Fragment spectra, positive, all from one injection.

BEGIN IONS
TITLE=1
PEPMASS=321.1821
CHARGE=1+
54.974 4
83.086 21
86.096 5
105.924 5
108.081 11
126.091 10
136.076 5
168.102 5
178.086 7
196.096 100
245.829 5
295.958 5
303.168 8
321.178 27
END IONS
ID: Tentative composition C17H25N2O4+. Retention time: 3.2 min.
Peak formulas, by exact mass: 321.178 = precursor; 196.096 = C10H14NO3+ loss of C7H11NO; 178.086 = C10H12NO2+ loss of C7H13NO2; 168.102 = C9H14NO2+ loss of C8H11NO2; 136.076 = C8H10NO+ loss of C9H15NO3; 126.091 = C7H12NO+ loss of C10H13NO3; 108.081 = C7H10N+; 86.096 = C5H12N+; 83.086 = C6H11+

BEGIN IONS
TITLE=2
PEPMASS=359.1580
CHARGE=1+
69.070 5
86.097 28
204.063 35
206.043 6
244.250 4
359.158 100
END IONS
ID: C17H24N2NaO5+; most likely C17H24N2O5 as [M+Na]+. No structure assigned. A better scan would help confirm this. Retention time: 3.2 min.
Peak formulas, by exact mass: 359.158 = precursor; 206.043 = C8H9NNaO4+ loss of C9H15NO; 204.063 = C9H11NNaO3+ loss of C8H13NO2; 86.097 = C5H12N+; 69.070 = C5H9+

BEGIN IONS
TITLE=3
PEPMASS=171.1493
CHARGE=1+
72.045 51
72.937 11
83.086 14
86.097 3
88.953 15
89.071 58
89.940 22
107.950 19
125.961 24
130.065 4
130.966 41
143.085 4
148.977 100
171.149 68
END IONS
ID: Tentative composition C9H19N2O+. Some main peaks are unassigned, so the spectrum may be mixed. Retention time: 3.2 min.

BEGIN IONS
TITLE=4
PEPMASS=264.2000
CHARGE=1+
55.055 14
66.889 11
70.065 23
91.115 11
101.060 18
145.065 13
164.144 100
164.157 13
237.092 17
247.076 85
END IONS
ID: By mass alone: 55.055 C4H7+. Retention time: 3.2 min.

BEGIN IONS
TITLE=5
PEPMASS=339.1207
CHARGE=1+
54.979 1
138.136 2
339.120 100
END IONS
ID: Tentative composition C18H20NaO5+. This ion alone may not settle the call. Retention time: 3.2 min.

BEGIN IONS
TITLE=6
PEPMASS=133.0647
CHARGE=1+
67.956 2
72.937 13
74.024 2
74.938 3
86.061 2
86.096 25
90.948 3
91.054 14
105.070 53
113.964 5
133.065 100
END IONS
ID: Precursor loses CO to 105.070, C2H2O to 91.054. By mass alone: 105.070 C8H9+, 91.054 C7H7+, 86.096 C5H12N+. Retention time: 3.3 min.

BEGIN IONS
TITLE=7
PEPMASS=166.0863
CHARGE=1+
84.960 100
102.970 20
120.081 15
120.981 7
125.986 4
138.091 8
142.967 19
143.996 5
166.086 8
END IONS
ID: The ion is C9H12NO2+. Some main peaks are unassigned, so the spectrum may be mixed. Retention time: 3.3 min.

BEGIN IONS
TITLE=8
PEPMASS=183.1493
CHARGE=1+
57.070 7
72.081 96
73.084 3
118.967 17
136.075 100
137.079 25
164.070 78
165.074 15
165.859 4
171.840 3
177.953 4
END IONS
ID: The ion is C10H19N2O+. Some main peaks are unassigned, so the spectrum may be mixed. Retention time: 3.3 min.

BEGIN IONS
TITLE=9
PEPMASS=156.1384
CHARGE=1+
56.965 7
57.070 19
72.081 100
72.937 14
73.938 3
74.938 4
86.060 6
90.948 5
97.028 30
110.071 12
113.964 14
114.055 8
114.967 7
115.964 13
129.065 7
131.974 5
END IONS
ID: C9H18NO+; most likely C9H17NO as [M+H]+. No structure assigned. Retention time: 3.3 min.
Peak formulas, by exact mass: 86.060 = C4H8NO+ loss of C5H10; 72.081 = C4H10N+ loss of C5H8O; 57.070 = C4H9+ loss of C5H9NO

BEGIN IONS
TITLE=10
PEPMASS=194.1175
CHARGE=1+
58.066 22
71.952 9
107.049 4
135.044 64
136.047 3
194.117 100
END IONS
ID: [M]+ of C11H16NO2; best candidate, uncertain: (4-carboxyphenyl)methyl-trimethylazanium, C[N+](C)(C)Cc1ccc(C(=O)O)cc1. Retention time: 3.5 min.
Possible structures for C11H16NO2 [M]+ (probability): (4-carboxyphenyl)methyl-trimethylazanium, C[N+](C)(C)Cc1ccc(C(=O)O)cc1: 0.57; (3-carboxyphenyl)methyl-trimethylazanium, C[N+](C)(C)Cc1cccc(C(=O)O)c1: 0.06; not listed: 0.37
Peak formulas, by exact mass: 194.117 = precursor; 135.044 = C8H7O2+ loss of C3H9N; 107.049 = C7H7O+ loss of C4H9NO; 58.066 = C3H8N+ loss of C8H8O2

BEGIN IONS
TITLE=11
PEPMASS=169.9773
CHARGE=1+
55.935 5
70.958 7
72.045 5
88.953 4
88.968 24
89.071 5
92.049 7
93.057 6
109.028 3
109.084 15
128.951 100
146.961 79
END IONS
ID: Likely inorganic or metal-containing ion. Retention time: 3.5 min.

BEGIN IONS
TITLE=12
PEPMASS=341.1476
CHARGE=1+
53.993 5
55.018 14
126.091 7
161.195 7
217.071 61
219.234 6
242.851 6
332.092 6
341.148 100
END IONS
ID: Tentative composition C17H22N2NaO4+. A better scan would help confirm this. Retention time: 3.5 min.
Peak formulas, by exact mass: 341.148 = precursor; 217.071 = C10H12NNaO3+•; 126.091 = C7H12NO+; 55.018 = C3H3O+

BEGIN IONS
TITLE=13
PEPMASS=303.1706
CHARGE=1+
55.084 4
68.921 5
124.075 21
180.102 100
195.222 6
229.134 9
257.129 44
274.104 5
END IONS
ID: Tentative composition C17H23N2O3+. A better scan would help confirm this. Retention time: 3.5 min.
Peak formulas, by exact mass: 257.129 = C15H17N2O2+ loss of C2H6O; 229.134 = C14H17N2O+ loss of C3H6O2; 180.102 = C10H14NO2+ loss of C7H9NO; 124.075 = C7H10NO+ loss of C10H13NO2

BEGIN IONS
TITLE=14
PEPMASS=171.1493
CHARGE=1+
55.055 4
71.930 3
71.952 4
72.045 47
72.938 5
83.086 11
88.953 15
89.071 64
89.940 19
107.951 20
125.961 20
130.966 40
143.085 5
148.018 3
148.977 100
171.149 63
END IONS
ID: Tentative composition C9H19N2O+. Retention time: 3.6 min.

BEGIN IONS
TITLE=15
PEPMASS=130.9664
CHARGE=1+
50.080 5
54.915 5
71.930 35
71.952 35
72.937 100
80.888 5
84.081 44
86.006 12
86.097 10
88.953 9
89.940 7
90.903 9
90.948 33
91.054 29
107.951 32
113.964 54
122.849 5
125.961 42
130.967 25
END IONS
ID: Likely inorganic or metal-containing ion. Retention time: 3.6 min.

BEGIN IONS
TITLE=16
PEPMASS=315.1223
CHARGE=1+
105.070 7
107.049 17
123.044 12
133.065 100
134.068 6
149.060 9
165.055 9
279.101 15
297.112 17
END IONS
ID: Tentatively 6-Hydroxyenterolactone, O=C1OCC(Cc2cccc(O)c2)C1Cc1cc(O)ccc1O or a related isomer (C18H18O5, [M+H]+). Likely class: Furanoid lignans. Retention time: 3.6 min.
Possible structures for C18H18O5 [M+H]+ (probability): 5-Hydroxyenterolactone, O=C1OCC(Cc2cccc(O)c2)C1Cc1cc(O)cc(O)c1: 0.26; 4'-Hydroxyenterolactone, O=C1OCC(Cc2ccc(O)c(O)c2)C1Cc1cccc(O)c1: 0.10; 4-Hydroxyenterolactone, O=C1OCC(Cc2cccc(O)c2)C1Cc1ccc(O)c(O)c1: 0.08; 6'-Hydroxyenterolactone, O=C1OCC(Cc2cc(O)ccc2O)C1Cc1cccc(O)c1: 0.04; 6-Hydroxyenterolactone, O=C1OCC(Cc2cccc(O)c2)C1Cc1cc(O)ccc1O: 0.04; not listed: 0.48
Peak formulas, by exact mass: 297.112 = C18H17O4+ loss of H2O; 279.101 = C18H15O3+ loss of 2 H2O; 165.055 = C9H9O3+ loss of C9H10O2; 149.060 = C9H9O2+ loss of C9H10O3; 133.065 = C9H9O+ loss of C9H10O4; 123.044 = C7H7O2+ loss of C11H12O3; 107.049 = C7H7O+; 105.070 = C8H9+

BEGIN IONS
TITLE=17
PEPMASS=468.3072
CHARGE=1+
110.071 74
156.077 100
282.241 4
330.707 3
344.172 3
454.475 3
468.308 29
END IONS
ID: Tentative composition C24H42N3O6+. Retention time: 3.6 min.
Peak formulas, by exact mass: 468.308 = precursor; 156.077 = C6H10N3O2+; 110.071 = C5H8N3+

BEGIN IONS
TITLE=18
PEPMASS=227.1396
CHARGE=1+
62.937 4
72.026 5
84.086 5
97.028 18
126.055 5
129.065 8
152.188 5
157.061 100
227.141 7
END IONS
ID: [M+H]+ of C11H18N2O3; best candidate, uncertain: pentobarbital, CCCC(C)C1(CC)C(=O)NC(=O)NC1=O. Retention time: 3.6 min.
Possible structures for C11H18N2O3 [M+H]+ (probability): pentobarbital, CCCC(C)C1(CC)C(=O)NC(=O)NC1=O: 0.55; 5-ethyl-5-pentan-3-yl-1,3-diazinane-2,4,6-trione, CCC(CC)C1(CC)C(=O)NC(=O)NC1=O: 0.06; Amobarbital, CCC1(CCC(C)C)C(=O)N=C(O)NC1=O: 0.06; 5-ethyl-1-pentan-2-yl-1,3-diazinane-2,4,6-trione, CCCC(C)N1C(=O)NC(=O)C(CC)C1=O: 0.05; not listed: 0.28
Peak formulas, by exact mass: 227.141 = precursor; 157.061 = C6H9N2O3+ loss of C5H10; 129.065 = C5H9N2O2+ loss of C6H10O; 126.055 = C6H8NO2+ loss of C5H11NO; 97.028 = C5H5O2+ loss of C6H14N2O

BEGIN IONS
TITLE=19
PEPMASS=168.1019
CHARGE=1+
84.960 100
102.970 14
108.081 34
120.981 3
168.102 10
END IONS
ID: Tentative composition C9H14NO2+. Some main peaks are unassigned, so the spectrum may be mixed. Retention time: 3.7 min.

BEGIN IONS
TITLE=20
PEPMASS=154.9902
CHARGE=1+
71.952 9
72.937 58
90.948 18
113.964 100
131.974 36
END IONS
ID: Likely inorganic or metal-containing ion. Retention time: 3.7 min.

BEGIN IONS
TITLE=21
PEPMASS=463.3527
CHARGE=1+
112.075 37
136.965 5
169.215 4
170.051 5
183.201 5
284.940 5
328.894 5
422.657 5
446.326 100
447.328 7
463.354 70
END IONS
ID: The ion is C27H47N2O4+. A better scan would help confirm this. Retention time: 3.7 min.
Peak formulas, by exact mass: 463.354 = precursor; 446.326 = C27H44NO4+ loss of NH3; 112.075 = C6H10NO+

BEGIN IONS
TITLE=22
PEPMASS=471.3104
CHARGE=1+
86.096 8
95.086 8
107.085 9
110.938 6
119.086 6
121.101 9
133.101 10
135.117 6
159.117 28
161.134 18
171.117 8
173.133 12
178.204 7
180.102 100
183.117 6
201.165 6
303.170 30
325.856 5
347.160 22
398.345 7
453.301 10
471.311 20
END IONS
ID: Tentative composition C29H43O5+. This ion alone may not settle the call. Some main peaks are unassigned, so the spectrum may be mixed. Retention time: 3.8 min.

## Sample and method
Organism or sample type: Rattus norvegicus
Acquired on: Q Exactive
Preparation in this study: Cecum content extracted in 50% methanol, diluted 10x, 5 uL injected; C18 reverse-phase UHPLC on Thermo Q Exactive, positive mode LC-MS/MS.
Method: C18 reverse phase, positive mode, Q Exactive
Extract: 50% MeOH
Material: cecum
Setting: site MI
Title: CMI - SEED - Cecum Metabolomics
Tags: rat, cecum, SEED, CMI
